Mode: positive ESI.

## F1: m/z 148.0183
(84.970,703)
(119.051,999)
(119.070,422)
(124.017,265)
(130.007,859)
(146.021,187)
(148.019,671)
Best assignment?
Losses from the precursor: H2O to 130.007. Elutes at 79 s.

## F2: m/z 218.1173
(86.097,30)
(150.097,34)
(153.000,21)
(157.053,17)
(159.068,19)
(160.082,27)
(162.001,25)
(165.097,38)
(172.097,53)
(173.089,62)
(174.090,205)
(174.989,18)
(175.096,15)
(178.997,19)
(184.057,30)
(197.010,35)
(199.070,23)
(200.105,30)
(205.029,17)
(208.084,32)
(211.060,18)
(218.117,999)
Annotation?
Likely formula C13H15NO2 ([M+H]+, ion C13H16NO2+). Elutes at 106 s.

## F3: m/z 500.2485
(172.081,333)
(173.101,196)
(193.050,309) (C10H9O4+)
(194.096,250) (C14H12N+)
(212.105,416)
(214.124,774) (C14H16NO+)
(215.126,206)
(230.087,171) (C6H16NO8+)
(230.118,382) (C14H16NO2+)
(242.117,230) (C15H16NO2+)
(244.138,191)
(262.144,441) (C15H20NO3+)
(284.166,637)
(301.134,211)
(302.173,925) (C18H24NO3+)
(320.185,735) (C18H26NO4+)
(338.199,240)
(424.195,294) (C21H30NO8+)
(464.167,211)
(464.230,475) (C24H34NO8+)
(482.238,999) (C24H36NO9+)
(500.248,201) (precursor)
What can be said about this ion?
Likely formula C24H37NO10 ([M+H]+, ion C24H38NO10+). A better scan would help confirm this. (p = 0.90). Elutes at 113 s.

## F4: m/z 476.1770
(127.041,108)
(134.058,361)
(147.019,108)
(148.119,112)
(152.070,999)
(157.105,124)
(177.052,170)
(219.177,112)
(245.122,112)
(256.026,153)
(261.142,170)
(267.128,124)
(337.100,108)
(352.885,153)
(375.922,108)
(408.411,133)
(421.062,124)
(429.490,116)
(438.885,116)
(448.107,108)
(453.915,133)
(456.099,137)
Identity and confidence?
Ion formula C20H30NO12+; adduct and structure open. A better scan would help confirm this. Elutes at 118 s.

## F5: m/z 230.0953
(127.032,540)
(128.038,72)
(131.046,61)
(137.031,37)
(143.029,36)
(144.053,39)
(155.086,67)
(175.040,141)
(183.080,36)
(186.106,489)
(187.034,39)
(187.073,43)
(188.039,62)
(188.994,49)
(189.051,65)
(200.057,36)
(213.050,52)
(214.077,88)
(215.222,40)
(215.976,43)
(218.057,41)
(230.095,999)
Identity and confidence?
Losses from the precursor: CO2 to 186.106. Small ions: 155.086 C12H11+. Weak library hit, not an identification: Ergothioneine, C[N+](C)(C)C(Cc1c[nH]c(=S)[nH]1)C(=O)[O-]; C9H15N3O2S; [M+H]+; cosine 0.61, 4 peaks. Elutes at 129 s.

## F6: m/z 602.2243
(147.045,31)
(175.039,24)
(175.061,39)
(189.081,27)
(190.085,177) (C11H12NO2+)
(207.064,31)
(216.101,23)
(234.113,999) (C13H16NO3+)
(235.116,105)
(292.051,22)
(396.164,178) (C19H26NO8+)
(397.166,37)
(441.153,21)
(602.225,651) (precursor)
Best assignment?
Tentative composition C30H36NO12+. (p = 0.65). Elutes at 149 s.

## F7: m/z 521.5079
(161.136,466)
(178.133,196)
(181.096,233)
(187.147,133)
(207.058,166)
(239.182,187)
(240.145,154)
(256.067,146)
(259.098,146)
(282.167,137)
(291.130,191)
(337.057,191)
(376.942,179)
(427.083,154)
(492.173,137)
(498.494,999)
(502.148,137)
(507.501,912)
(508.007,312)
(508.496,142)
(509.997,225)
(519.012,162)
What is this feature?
Unassigned. Elutes at 163 s.

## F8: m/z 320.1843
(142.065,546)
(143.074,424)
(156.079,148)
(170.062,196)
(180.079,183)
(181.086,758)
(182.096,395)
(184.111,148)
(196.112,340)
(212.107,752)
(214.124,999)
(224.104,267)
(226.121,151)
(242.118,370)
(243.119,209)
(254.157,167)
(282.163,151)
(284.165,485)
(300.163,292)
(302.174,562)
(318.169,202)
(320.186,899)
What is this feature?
Likely formula C18H25NO4 ([M+H]+, ion C18H26NO4+). Elutes at 189 s.

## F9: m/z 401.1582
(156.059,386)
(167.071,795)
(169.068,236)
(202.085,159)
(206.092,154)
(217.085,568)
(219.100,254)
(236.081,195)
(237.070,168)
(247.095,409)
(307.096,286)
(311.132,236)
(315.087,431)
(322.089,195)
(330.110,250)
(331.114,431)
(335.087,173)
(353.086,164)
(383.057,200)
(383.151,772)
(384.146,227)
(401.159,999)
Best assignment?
Tentative composition C22H25O7+. Elutes at 213 s.

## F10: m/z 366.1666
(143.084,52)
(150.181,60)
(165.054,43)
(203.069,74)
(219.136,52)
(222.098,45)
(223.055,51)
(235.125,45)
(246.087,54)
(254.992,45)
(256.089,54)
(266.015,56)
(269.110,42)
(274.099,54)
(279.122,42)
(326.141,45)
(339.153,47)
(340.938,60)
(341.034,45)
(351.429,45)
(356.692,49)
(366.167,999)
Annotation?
Ion formula C20H25NNaO4+; adduct and structure open. Another ion of the same compound would help confirm this. Elutes at 222 s.

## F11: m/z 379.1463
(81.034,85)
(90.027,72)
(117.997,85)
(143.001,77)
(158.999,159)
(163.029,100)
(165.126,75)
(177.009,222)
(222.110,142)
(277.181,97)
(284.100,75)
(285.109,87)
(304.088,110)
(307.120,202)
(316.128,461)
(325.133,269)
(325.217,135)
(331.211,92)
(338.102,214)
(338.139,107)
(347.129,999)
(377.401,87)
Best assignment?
Small ions: 81.034 C5H5O+. Elutes at 259 s.

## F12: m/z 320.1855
(142.065,140) (C10H8N+)
(143.076,107)
(144.081,105) (C10H10N+)
(164.985,91)
(170.084,121)
(178.053,85)
(181.089,328)
(196.124,85)
(201.049,91)
(214.124,999) (C14H16NO+)
(215.129,410)
(221.071,88)
(228.087,88)
(228.138,171) (C15H18NO+)
(229.085,490)
(238.181,83) (C14H24NO2+)
(259.893,94)
(262.072,91)
(267.160,88) (C15H23O4+)
(274.085,94)
(284.164,394) (C18H22NO2+)
(302.177,319) (C18H24NO3+)
What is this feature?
Tentative composition C18H26NO4+. (p = 0.90). Elutes at 270 s.

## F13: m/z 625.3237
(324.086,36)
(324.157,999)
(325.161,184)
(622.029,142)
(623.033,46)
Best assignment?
Tentative composition C36H46N2NaO6+. (p = 0.68). Elutes at 271 s.

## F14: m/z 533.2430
(223.070,44)
(229.085,41) (C14H13O3+)
(245.081,63) (C14H13O4+)
(254.155,66) (C17H20NO+)
(274.073,77)
(278.115,999)
(279.122,85)
(282.101,41)
(287.080,40)
(287.114,272) (C17H16N2NaO+)
(305.086,47)
(351.071,40)
(366.658,52)
(487.750,54)
(495.199,350)
(496.210,61)
(499.450,43)
(503.688,41)
(509.853,41)
(512.480,44)
(513.258,44)
(520.011,45)
Identity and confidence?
Tentatively N-(4-methoxyphenethyl)benzamide, COc1ccc(CCNC(=O)c2ccccc2)cc1 (C16H17NO2, [2M+Na]+). Class: Benzene and substituted derivatives. Another ion of the same compound would help confirm this. (p = 0.55). Elutes at 281 s.

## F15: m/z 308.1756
(79.056,28)
(115.057,30)
(116.045,30)
(134.060,999) (C8H8NO+)
(144.080,118) (C10H10N+)
(145.074,36)
(149.080,33)
(159.059,39)
(165.102,65) (C9H13N2O+)
(171.115,28)
(175.120,52)
(181.063,45)
(209.082,48)
(220.173,36)
(251.032,37)
(254.885,36)
(255.888,30)
(256.071,44)
(268.090,36)
(281.914,43)
(291.166,33)
(308.176,498) (precursor)
Best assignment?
Likely formula C19H21N3O ([M+H]+, ion C19H22N3O+). A better scan would help confirm this. (p = 0.77). Elutes at 316 s.
Candidates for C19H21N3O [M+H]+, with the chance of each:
- Evodiamide, CNc1ccccc1C(=O)N(C)CCc1c[nH]c2ccccc12 (11%)
- not listed (89%)

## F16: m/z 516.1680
(95.052,41)
(144.895,30)
(197.094,32)
(210.090,33)
(219.074,50)
(237.128,47) (C17H17O+)
(244.061,30)
(244.092,37)
(257.067,100)
(258.079,34)
(259.095,58) (C15H15O4+)
(261.133,31)
(271.084,87)
(272.092,999) (C15H14NO4+)
(273.097,128)
(280.130,30)
(287.085,30)
(313.119,33)
(409.198,41)
(437.189,38)
(514.144,46)
(516.166,271) (precursor)
What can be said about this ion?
Likely formula C29H25NO8 ([M+H]+, ion C29H26NO8+). A better scan would help confirm this. (p = 0.88). Elutes at 377 s.
Candidates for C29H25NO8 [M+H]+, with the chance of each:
- Neoacrimarine G, COc1cc(O)c2c(=O)c3cccc(OC4c5c(ccc6ccc(=O)oc56)OC(C)(C)C4O)c3n(C)c2c1 (38%)
- COc1ccc2c(=O)c3ccc(O)c(OC4c5c(ccc6ccc(=O)oc56)OC(C)(C)C4O)c3n(C)c2c1 (in silico) (3%)
- not listed (59%)

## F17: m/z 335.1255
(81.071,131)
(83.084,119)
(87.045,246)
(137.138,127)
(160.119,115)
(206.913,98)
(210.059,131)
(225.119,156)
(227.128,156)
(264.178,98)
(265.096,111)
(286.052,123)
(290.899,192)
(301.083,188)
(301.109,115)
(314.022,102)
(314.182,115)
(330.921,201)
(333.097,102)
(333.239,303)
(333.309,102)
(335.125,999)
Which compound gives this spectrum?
Ion formula C19H20NaO4+; adduct and structure open. Another ion of the same compound would help confirm this. Much of the strong signal is not assigned to this ion. Elutes at 453 s.

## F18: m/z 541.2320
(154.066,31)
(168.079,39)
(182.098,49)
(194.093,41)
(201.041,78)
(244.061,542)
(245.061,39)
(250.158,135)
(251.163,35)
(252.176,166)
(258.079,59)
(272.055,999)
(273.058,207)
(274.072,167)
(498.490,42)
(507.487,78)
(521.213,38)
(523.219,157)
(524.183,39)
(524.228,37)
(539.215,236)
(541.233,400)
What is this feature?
Losses from the precursor: H2O to 523.219. Tentative formulas, best first: C32H33N2O6+ (84% of fragment height); C24H37N4O8S+ (87% of fragment height). Elutes at 477 s.

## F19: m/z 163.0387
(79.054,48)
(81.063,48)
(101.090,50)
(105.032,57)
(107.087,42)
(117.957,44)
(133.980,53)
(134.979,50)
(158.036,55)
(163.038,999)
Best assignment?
Tentative composition C9H7O3+. Elutes at 497 s.

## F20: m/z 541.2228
(175.035,139)
(189.053,86) (C11H9O3+)
(203.036,125)
(239.067,208)
(243.104,112)
(245.079,930) (C14H13O4+)
(257.078,394) (C15H13O4+)
(273.062,88)
(311.132,137)
(313.141,691) (C19H21O4+)
(314.143,157)
(417.098,110) (C24H17O7+)
(473.163,999) (C28H25O7+)
(474.129,94)
(474.175,110)
(475.167,106)
(485.152,221)
(486.167,104)
(498.495,292)
(509.998,112)
(519.007,131)
(539.205,88)
Identity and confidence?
Likely formula C33H32O7 ([M+H]+, ion C33H33O7+). A better scan would help confirm this. (p = 0.91). Elutes at 505 s.

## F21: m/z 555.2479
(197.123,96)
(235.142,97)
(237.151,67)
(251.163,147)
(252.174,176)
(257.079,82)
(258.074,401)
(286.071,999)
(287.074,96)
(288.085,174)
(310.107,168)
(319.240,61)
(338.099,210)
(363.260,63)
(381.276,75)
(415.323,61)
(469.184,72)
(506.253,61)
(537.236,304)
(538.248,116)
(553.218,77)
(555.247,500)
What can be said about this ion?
Losses from the precursor: H2O to 537.236. Tentative formulas, best first: C25H39N4O8S+ (93% of fragment height). Elutes at 520 s.

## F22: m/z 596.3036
(168.075,151) (C7H10N3O2+)
(180.080,122) (C13H10N+)
(181.088,414)
(183.103,100)
(196.112,999) (C14H14N+)
(209.119,104)
(210.125,175) (C15H16N+)
(224.105,222)
(238.156,129)
(248.143,102) (C18H18N+)
(257.084,102)
(266.157,629)
(267.159,128)
(271.099,93)
(284.164,434) (C18H22NO2+)
(313.144,569) (C20H17N4+)
(314.150,126)
(493.328,115)
(537.394,248)
(538.401,93)
(573.318,173)
(596.299,549) (precursor)
What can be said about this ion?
Tentative composition C38H38N5O2+. (p = 0.51). Elutes at 525 s.

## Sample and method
Organism: Citrus sinensis
Instrument: maXis 4G
Preparation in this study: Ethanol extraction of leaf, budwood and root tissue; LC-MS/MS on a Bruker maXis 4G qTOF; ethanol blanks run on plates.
Health: Survivor
Disease rating: 1
Extract: ethanol
Genotype: rootstock Swingle
Strain: Hamlin scion
Material: Roots
Setting: orchard grove
Title: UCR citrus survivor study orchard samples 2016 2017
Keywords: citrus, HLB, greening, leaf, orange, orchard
